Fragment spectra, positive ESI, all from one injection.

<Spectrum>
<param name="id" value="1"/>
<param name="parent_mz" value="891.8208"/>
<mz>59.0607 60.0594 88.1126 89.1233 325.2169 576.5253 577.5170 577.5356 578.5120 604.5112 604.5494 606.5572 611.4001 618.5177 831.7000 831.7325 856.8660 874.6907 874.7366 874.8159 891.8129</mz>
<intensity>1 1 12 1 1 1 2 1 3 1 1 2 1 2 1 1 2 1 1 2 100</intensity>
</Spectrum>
Ion formula probably C56H108NO6+. The selected precursor is its M+1 isotope peak. Confidence 0.72. Retention 611 s.

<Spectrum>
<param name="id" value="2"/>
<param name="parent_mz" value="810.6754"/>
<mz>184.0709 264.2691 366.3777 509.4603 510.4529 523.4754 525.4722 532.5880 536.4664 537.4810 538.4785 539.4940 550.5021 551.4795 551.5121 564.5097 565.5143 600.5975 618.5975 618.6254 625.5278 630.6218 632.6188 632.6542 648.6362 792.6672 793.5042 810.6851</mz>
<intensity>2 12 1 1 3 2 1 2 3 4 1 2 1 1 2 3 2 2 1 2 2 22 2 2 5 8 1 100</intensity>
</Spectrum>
Likely formula C48H91NO8 ([M+H]+, ion C48H92NO8+). A better scan would help confirm this. Confidence 0.77. Retention 615 s.
Assigned peaks: 810.6851 C48H92NO8+ precursor; 792.6672 C48H90NO7+; 630.6218 C42H80NO2+; 536.4664 C33H62NO4+; 510.4529 C31H60NO4+; 264.2691 C18H34N+

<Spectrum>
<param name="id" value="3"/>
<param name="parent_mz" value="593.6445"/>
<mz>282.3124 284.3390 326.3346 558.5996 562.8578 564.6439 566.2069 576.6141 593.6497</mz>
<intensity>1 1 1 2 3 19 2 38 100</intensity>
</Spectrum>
Ion formula probably C40H82NO+. The selected precursor is its M+1 isotope peak. Retention 642 s.

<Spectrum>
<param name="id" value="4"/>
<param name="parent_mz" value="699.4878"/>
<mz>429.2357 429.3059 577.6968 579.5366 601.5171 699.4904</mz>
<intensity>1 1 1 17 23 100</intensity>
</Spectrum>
Likely formula C37H73O8P ([M+Na]+, ion C37H73NaO8P+). Likely class: Glycerophospholipids. Confidence 0.80. Retention 696 s.
Assigned peaks: 699.4904 C37H73NaO8P+ precursor; 601.5171 C37H70NaO4+

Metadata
Species: Mus musculus
Study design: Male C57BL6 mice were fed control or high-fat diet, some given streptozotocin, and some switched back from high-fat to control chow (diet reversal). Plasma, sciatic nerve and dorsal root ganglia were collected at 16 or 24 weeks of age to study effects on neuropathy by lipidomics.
Sample: material: dorsal root ganglia; strain: C57BL/6; treatment: high-fat diet; time: 24 weeks of age
Study: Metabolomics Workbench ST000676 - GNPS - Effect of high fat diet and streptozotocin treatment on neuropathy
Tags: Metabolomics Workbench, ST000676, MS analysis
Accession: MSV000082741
